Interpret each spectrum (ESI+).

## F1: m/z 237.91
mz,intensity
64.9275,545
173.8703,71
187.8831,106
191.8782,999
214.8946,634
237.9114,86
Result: Reads as inorganic or metal-containing ion. tR 6.3 min.

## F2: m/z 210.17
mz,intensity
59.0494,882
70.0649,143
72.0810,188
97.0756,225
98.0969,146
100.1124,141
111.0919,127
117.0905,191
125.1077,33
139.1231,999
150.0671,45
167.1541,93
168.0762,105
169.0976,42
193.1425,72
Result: Small ions: 167.1541 C10H19N2+, 139.1231 C8H15N2+, 111.0919 C6H11N2+, 97.0756 C5H9N2+. No formula scored well. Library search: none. tR 6.3 min.

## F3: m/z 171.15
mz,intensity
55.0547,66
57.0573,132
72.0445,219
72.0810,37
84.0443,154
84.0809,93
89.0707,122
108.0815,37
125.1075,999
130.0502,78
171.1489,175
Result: Small ions: 125.1075 C7H13N2+, 89.0707 C3H9N2O+, 84.0809 C5H10N+, 84.0443 C4H6NO+, 72.0445 C3H6NO+, 55.0547 C4H7+. No formula scored well. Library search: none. tR 6.3 min.

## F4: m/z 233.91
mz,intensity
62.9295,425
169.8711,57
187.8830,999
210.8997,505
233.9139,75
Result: Reads as inorganic or metal-containing ion. tR 6.4 min.

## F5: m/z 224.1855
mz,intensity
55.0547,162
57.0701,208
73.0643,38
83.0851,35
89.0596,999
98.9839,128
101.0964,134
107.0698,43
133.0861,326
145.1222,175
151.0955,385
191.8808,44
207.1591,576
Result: No formula scored well. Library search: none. tR 6.4 min.

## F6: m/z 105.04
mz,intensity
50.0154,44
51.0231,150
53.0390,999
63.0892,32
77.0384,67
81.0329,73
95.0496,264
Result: No formula scored well. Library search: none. tR 6.4 min.

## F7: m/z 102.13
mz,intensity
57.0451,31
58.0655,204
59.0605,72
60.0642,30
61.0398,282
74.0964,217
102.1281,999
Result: Small ions: 58.0655 C3H8N+. No formula scored well. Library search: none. tR 6.4 min.

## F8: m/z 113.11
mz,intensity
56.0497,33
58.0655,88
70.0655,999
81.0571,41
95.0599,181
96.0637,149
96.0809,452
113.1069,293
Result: No formula scored well. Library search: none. tR 6.4 min.

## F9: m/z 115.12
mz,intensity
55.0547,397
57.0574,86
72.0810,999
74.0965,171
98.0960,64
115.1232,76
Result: No formula scored well. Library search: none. tR 6.4 min.

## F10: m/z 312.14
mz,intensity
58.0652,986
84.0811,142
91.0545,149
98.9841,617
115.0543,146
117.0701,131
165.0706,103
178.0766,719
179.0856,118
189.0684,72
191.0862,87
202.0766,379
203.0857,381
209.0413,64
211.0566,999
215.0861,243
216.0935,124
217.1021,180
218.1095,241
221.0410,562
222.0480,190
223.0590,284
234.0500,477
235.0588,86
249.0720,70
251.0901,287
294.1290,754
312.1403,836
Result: Small ions: 117.0701 C9H9+, 115.0543 C9H7+, 91.0545 C7H7+, 84.0811 C5H10N+, 58.0652 C3H8N+. No formula scored well. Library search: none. tR 6.4 min.

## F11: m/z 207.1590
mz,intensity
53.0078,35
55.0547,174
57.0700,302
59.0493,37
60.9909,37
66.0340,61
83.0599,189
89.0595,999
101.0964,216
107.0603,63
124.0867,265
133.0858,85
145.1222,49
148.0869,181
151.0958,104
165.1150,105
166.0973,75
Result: Small ions: 148.0869 C8H10N3+, 133.0858 C6H13O3+, 124.0867 C6H10N3+, 107.0603 C6H7N2+, 101.0964 C6H13O+, 89.0595 C4H9O2+, 83.0599 C4H7N2+, 66.0340 C4H4N+, 57.0700 C4H9+. No formula scored well. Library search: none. tR 6.4 min.

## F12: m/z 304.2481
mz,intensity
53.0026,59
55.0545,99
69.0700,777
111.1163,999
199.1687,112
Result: Small ions: 69.0700 C5H9+, 55.0545 C4H7+. No formula scored well. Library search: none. tR 6.4 min.

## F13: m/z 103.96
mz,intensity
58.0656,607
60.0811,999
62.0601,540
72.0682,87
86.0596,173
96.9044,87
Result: No formula scored well. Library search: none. tR 6.4 min.

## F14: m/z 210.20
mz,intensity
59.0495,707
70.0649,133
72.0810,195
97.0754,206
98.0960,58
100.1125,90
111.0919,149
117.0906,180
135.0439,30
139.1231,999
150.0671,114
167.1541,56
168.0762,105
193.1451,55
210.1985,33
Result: No formula scored well. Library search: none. tR 6.5 min.

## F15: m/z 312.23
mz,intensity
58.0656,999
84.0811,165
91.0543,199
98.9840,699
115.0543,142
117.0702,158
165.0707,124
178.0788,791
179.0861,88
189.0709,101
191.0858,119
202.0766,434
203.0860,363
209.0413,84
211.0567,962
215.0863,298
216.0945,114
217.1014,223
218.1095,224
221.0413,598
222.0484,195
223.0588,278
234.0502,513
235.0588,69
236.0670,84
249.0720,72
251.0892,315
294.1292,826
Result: Small ions: 117.0702 C9H9+, 91.0543 C7H7+, 84.0811 C5H10N+, 58.0656 C3H8N+. No formula scored well. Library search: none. tR 6.5 min.

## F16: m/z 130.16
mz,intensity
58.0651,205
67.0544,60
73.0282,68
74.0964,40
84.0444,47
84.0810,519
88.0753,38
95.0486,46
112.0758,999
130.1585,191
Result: Small ions: 58.0651 C3H8N+. No formula scored well. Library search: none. tR 6.5 min.

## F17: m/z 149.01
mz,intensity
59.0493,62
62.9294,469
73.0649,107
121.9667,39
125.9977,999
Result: No formula scored well. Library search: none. tR 6.5 min.

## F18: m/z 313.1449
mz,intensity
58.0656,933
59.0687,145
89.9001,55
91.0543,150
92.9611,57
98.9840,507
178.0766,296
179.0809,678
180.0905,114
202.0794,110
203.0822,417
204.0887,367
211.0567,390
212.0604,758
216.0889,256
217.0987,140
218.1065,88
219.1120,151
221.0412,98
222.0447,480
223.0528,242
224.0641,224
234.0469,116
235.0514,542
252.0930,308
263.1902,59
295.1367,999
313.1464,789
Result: Tentative composition C19H22NOS+. What was isolated is the M+1 isotope of that ion. tR 6.5 min.

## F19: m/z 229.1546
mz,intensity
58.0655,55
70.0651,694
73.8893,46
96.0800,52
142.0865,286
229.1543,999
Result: Small ions: 142.0865 C7H12NO2+, 70.0651 C4H8N+, 58.0655 C3H8N+. No formula scored well. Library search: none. tR 6.5 min.

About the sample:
Sample origin: Homo sapiens
Mass spectrometer: Q Exactive
Sample metadata: smoking: NonSmoker; material: urine; extract: chloroform/methanol/water (1:3:1); clinical group: resistant hypertension patients; method: pHILIC, Q Exactive, positive mode MS/MS
Study: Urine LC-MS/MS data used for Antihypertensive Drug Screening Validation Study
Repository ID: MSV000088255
